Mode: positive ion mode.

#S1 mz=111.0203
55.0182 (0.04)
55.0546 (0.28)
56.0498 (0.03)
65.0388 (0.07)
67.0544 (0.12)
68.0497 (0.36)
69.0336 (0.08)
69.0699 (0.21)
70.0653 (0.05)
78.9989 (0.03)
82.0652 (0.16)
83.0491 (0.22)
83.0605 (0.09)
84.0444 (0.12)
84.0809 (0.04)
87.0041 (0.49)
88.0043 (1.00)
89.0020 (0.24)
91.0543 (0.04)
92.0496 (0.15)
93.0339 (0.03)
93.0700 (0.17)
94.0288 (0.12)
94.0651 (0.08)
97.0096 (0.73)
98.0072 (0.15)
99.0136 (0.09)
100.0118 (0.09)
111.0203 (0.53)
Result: Unknown. Retention time: 7.6 min.

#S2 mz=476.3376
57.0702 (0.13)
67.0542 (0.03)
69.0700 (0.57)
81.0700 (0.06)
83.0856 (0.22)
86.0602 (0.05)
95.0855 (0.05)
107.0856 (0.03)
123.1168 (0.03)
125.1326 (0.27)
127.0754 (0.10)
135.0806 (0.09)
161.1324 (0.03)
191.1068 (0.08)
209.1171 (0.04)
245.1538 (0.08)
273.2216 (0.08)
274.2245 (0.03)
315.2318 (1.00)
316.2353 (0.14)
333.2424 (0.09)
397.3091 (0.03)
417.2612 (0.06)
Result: [M+NH4]+ of C28H42O5; a weak lead is Chaxine B, CC(C)C(C)C=CC(C)C1CCC2C(=CC(=O)OC3(C)CCC(O)CC3=O)C(=O)CCC21C or something close to it. Retention time: 7.6 min.
Structure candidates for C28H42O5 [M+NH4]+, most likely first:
  Chaxine B, CC(C)C(C)C=CC(C)C1CCC2C(=CC(=O)OC3(C)CCC(O)CC3=O)C(=O)CCC21C 33%
  CC(C)C(C)C=CC(C)C1CCC2C(=CC(=O)OC3CCC(C)(O)C(=O)C3)C(=O)CCC21C 14%
  not listed 53%
Fragment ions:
  57.0702 = C4H9+
  69.0700 = C5H9+
  81.0700 = C6H9+
  83.0856 = C6H11+
  95.0855 = C7H11+
  125.1326 = C9H17+
  127.0754 = C7H11O2+
  135.0806 = C9H11O+
  191.1068 = C12H15O2+
  245.1538 = C16H21O2+
  273.2216 = C19H29O+
  315.2318 = C21H31O2+
  333.2424 = C21H33O3+

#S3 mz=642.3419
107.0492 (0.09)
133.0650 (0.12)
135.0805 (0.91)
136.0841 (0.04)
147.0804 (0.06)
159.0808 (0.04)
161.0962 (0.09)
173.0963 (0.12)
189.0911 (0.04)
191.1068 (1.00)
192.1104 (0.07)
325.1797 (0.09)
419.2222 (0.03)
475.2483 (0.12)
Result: [M+NH4]+ of C39H44O7, probably CC(C)(c1ccc(OCC(O)COc2ccc(C(C)(C)c3ccc(OCC4CO4)cc3)cc2)cc1)c1ccc(OCC2CO2)cc1. Likely class: Benzene and substituted derivatives. Retention time: 7.6 min.
Structure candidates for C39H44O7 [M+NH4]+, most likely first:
  CC(C)(c1ccc(OCC(O)COc2ccc(C(C)(C)c3ccc(OCC4CO4)cc3)cc2)cc1)c1ccc(OCC2CO2)cc1 70%
  not listed 30%
Fragment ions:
  107.0492 = C7H7O+
  133.0650 = C9H9O+
  135.0805 = C9H11O+
  147.0804 = C10H11O+
  159.0808 = C11H11O+
  161.0962 = C11H13O+
  173.0963 = C12H13O+
  189.0911 = C12H13O2+
  191.1068 = C12H15O2+
  325.1797 = C21H25O3+
  475.2483 = C30H35O5+

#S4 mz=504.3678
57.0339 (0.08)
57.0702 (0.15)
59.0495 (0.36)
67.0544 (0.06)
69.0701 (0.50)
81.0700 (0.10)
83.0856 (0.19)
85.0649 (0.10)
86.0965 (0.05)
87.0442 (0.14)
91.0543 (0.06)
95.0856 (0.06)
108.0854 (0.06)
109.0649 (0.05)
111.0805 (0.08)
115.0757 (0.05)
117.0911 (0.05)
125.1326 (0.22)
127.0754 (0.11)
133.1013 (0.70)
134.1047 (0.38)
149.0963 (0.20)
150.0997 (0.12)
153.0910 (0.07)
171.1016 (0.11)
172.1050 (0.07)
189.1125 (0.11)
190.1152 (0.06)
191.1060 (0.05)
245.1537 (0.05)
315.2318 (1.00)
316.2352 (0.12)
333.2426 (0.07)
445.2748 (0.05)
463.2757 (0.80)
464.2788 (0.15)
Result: Tentative composition C30H50NO5+. Retention time: 7.6 min.
Fragment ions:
  57.0339 = C3H5O+
  57.0702 = C4H9+
  59.0495 = C3H7O+
  67.0544 = C5H7+
  69.0701 = C5H9+
  81.0700 = C6H9+
  83.0856 = C6H11+
  85.0649 = C5H9O+
  87.0442 = C4H7O2+
  91.0543 = C7H7+
  95.0856 = C7H11+
  109.0649 = C7H9O+
  111.0805 = C7H11O+
  115.0757 = C6H11O2+
  117.0911 = C6H13O2+
  125.1326 = C9H17+
  127.0754 = C7H11O2+
  133.1013 = C10H13+
  149.0963 = C10H13O+
  153.0910 = C9H13O2+
  171.1016 = C9H15O3+
  189.1125 = C9H17O4+
  191.1060 = C12H15O2+
  245.1537 = C16H21O2+
  315.2318 = C21H31O2+
  333.2426 = C21H33O3+

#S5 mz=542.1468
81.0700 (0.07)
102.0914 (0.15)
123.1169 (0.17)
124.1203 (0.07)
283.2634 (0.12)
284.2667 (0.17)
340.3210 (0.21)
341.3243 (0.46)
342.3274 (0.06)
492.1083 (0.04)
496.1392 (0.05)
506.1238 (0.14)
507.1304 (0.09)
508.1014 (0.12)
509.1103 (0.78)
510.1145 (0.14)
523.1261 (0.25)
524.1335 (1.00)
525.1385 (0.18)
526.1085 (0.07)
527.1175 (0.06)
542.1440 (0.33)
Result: Small ions: 123.1169 C9H15+, 102.0914 C5H12NO+, 81.0700 C6H9+. Retention time: 7.6 min.

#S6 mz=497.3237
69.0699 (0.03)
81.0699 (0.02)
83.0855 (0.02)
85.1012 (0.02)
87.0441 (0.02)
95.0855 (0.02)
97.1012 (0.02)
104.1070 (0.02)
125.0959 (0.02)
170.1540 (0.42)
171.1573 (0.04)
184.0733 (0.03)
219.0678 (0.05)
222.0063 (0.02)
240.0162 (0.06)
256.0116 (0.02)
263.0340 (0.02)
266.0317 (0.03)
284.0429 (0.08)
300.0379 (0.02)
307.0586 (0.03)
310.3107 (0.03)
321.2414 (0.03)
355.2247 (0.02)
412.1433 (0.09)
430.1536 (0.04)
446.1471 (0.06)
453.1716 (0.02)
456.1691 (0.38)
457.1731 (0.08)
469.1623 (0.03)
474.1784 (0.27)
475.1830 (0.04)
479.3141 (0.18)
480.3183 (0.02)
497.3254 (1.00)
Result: Neutral losses: H2O to 479.3141. Small ions: 170.1540 C10H20NO+, 81.0699 C6H9+, 69.0699 C5H9+. Retention time: 7.6 min.

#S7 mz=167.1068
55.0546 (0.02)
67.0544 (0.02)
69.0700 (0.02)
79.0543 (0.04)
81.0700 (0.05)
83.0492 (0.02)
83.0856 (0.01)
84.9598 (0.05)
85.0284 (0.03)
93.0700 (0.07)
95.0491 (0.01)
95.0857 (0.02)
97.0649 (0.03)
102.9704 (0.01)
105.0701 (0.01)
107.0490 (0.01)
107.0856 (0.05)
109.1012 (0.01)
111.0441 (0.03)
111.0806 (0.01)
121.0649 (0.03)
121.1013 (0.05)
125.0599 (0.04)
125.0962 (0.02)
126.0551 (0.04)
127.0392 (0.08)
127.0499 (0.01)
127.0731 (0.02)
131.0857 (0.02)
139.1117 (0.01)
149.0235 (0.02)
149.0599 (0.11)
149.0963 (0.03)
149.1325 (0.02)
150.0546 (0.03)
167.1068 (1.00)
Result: Ion formula C10H15O2+; adduct and structure open. Retention time: 7.6 min.
Fragment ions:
  55.0546 = C4H7+
  67.0544 = C5H7+
  69.0700 = C5H9+
  79.0543 = C6H7+
  81.0700 = C6H9+
  83.0492 = C5H7O+
  83.0856 = C6H11+
  85.0284 = C4H5O2+
  93.0700 = C7H9+
  95.0491 = C6H7O+
  95.0857 = C7H11+
  97.0649 = C6H9O+
  105.0701 = C8H9+
  107.0490 = C7H7O+
  107.0856 = C8H11+
  109.1012 = C8H13+
  111.0441 = C6H7O2+
  111.0806 = C7H11O+
  121.0649 = C8H9O+
  125.0599 = C7H9O2+
  125.0962 = C8H13O+
  131.0857 = C10H11+
  139.1117 = C9H15O+
  149.0963 = C10H13O+
  167.1068 = precursor

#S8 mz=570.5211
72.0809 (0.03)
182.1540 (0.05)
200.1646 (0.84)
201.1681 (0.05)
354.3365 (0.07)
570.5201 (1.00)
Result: Tentative formulas, best first: C33H68N3O4+, score 0.16. Retention time: 7.6 min.

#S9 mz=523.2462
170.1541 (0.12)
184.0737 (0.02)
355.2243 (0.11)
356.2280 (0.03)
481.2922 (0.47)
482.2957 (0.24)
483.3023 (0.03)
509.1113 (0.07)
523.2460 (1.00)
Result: Ion formula C29H40KO6+; adduct and structure open. This ion alone may not settle the call. Retention time: 7.6 min.

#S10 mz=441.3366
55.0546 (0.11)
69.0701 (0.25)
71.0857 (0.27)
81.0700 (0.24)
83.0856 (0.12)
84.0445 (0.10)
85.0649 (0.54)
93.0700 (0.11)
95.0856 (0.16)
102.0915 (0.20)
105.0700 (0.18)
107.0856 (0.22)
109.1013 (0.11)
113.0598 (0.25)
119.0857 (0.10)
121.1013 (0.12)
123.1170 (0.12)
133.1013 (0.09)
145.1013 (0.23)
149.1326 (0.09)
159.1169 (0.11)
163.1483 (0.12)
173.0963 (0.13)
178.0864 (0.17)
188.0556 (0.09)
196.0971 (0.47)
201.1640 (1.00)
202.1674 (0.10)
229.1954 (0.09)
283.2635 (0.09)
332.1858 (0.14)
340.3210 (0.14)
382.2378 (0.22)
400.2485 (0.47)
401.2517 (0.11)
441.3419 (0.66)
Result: Small ions: 163.1483 C12H19+, 159.1169 C12H15+, 149.1326 C11H17+, 145.1013 C11H13+, 133.1013 C10H13+, 123.1170 C9H15+, 119.0857 C9H11+, 113.0598 C6H9O2+, 109.1013 C8H13+, 107.0856 C8H11+, 105.0700 C8H9+, 102.0915 C5H12NO+, 95.0856 C7H11+, 93.0700 C7H9+, 85.0649 C5H9O+, 84.0445 C4H6NO+, 83.0856 C6H11+, 81.0700 C6H9+, 71.0857 C5H11+, 69.0701 C5H9+, 55.0546 C4H7+. Retention time: 7.6 min.

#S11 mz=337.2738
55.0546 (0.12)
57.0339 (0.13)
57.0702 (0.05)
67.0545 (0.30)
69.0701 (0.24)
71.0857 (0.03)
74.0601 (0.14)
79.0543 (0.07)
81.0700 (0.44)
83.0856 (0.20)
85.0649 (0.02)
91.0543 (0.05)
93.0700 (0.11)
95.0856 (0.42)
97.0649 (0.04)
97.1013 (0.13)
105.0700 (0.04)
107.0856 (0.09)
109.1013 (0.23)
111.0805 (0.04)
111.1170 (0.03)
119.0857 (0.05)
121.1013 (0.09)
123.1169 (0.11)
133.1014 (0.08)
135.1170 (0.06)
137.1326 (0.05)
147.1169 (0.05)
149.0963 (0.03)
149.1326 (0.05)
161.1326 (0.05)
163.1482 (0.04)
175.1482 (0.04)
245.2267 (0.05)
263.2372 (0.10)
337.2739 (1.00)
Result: Likely the lipid MG 18:2 (C21H38O4, [M+H-H2O]+). Retention time: 7.7 min.
Fragment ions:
  55.0546 = C4H7+
  57.0339 = C3H5O+
  57.0702 = C4H9+
  67.0545 = C5H7+
  69.0701 = C5H9+
  71.0857 = C5H11+
  79.0543 = C6H7+
  81.0700 = C6H9+
  83.0856 = C6H11+
  85.0649 = C5H9O+
  91.0543 = C7H7+
  93.0700 = C7H9+
  95.0856 = C7H11+
  97.0649 = C6H9O+
  97.1013 = C7H13+
  105.0700 = C8H9+
  107.0856 = C8H11+
  109.1013 = C8H13+
  111.0805 = C7H11O+
  111.1170 = C8H15+
  119.0857 = C9H11+
  123.1169 = C9H15+
  133.1014 = C10H13+
  135.1170 = C10H15+
  137.1326 = C10H17+
  147.1169 = C11H15+
  149.0963 = C10H13O+
  149.1326 = C11H17+
  161.1326 = C12H17+
  163.1482 = C12H19+
  175.1482 = C13H19+
  245.2267 = C18H29+
  263.2372 = C18H31O+
  337.2739 = precursor

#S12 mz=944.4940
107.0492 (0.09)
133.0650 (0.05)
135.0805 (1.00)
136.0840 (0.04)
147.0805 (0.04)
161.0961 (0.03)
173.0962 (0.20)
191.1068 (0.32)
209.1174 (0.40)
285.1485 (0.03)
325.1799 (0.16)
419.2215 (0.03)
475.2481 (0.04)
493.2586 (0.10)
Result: C57H70NO11+; most likely C57H66O11 as [M+NH4]+. No structure assigned. Retention time: 7.7 min.
Structure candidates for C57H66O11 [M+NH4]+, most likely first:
  CC(C)(c1ccc(OCC(O)CO)cc1)c1ccc(OCC(O)COc2ccc(C(C)(C)c3ccc(OCC(O)COc4ccc(C(C)(C)c5ccc(OCC6CO6)cc5)cc4)cc3)cc2)cc1 (in silico) 16%
  not listed 84%
Fragment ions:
  107.0492 = C7H7O+
  133.0650 = C9H9O+
  135.0805 = C9H11O+
  173.0962 = C12H13O+
  191.1068 = C12H15O2+
  209.1174 = C12H17O3+
  325.1799 = C21H25O3+
  493.2586 = C30H37O6+

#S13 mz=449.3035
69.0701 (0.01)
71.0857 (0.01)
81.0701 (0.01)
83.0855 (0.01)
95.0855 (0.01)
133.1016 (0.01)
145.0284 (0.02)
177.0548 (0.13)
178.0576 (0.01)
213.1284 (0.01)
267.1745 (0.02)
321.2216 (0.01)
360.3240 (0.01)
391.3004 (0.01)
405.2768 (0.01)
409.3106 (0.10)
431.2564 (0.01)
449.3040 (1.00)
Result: Tentative composition C28H42NaO3+. This ion alone may not settle the call. Retention time: 7.7 min.
Fragment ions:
  69.0701 = C5H9+
  71.0857 = C5H11+
  81.0701 = C6H9+
  83.0855 = C6H11+
  95.0855 = C7H11+
  133.1016 = C10H13+
  145.0284 = C9H5O2+
  177.0548 = C10H9O3+
  213.1284 = C15H17O+
  267.1745 = C19H23O+
  321.2216 = C23H29O+
  391.3004 = C28H39O+
  405.2768 = C26H38NaO2+
  409.3106 = C28H41O2+
  449.3040 = precursor

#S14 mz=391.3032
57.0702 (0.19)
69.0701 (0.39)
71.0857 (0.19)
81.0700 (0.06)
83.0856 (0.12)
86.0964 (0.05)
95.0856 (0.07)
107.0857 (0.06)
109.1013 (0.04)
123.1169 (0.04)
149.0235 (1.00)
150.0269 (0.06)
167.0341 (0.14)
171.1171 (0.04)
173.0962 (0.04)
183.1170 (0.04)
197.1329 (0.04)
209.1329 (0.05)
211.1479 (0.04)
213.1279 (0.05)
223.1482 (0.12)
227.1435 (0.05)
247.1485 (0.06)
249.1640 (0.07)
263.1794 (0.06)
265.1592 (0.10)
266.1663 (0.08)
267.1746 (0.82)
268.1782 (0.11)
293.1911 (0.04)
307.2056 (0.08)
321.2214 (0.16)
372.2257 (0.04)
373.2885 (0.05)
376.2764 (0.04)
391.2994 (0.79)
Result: Small ions: 107.0857 C8H11+, 95.0856 C7H11+, 86.0964 C5H12N+, 83.0856 C6H11+, 81.0700 C6H9+, 71.0857 C5H11+, 69.0701 C5H9+, 57.0702 C4H9+. Retention time: 7.7 min.

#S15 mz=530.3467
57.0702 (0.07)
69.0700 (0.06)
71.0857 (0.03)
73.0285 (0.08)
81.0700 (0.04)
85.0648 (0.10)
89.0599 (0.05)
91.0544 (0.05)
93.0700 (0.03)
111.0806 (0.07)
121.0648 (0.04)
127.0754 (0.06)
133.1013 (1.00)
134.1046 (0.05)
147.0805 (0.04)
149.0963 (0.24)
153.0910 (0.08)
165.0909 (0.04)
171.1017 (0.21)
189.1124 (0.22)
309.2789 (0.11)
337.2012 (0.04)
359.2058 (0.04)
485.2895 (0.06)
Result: C31H48NO6+; most likely C31H44O6 as [M+NH4]+. No structure assigned. Retention time: 7.7 min.
Fragment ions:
  57.0702 = C4H9+
  69.0700 = C5H9+
  73.0285 = C3H5O2+
  85.0648 = C5H9O+
  91.0544 = C7H7+
  111.0806 = C7H11O+
  121.0648 = C8H9O+
  127.0754 = C7H11O2+
  133.1013 = C10H13+
  147.0805 = C10H11O+
  149.0963 = C10H13O+
  153.0910 = C9H13O2+
  165.0909 = C10H13O2+
  171.1017 = C9H15O3+
  189.1124 = C9H17O4+
  309.2789 = C20H37O2+
  337.2012 = C19H29O5+
  485.2895 = C29H41O6+

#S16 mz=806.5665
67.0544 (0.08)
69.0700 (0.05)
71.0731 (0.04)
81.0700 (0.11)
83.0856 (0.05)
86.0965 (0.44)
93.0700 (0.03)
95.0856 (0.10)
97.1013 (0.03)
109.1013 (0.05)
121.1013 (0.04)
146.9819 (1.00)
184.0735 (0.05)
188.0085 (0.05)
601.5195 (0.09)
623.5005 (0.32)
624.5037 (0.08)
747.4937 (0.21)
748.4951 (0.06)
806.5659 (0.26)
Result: C44H82NNaO8P+; most likely C44H82NO8P as [M+Na]+. No structure assigned. Retention time: 7.7 min.
Fragment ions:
  67.0544 = C5H7+
  69.0700 = C5H9+
  81.0700 = C6H9+
  83.0856 = C6H11+
  86.0965 = C5H12N+
  95.0856 = C7H11+
  109.1013 = C8H13+
  146.9819 = C2H5NaO4P+
  188.0085 = C4H8NNaO4P+
  601.5195 = C39H69O4+
  747.4937 = C41H73NaO8P+
  806.5659 = precursor

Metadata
Sample origin: Alternaria
Instrument: Q Exactive
Sample: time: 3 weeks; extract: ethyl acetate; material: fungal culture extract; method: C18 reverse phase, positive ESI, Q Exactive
Title: Chemical and Genetic Fungal Diversity
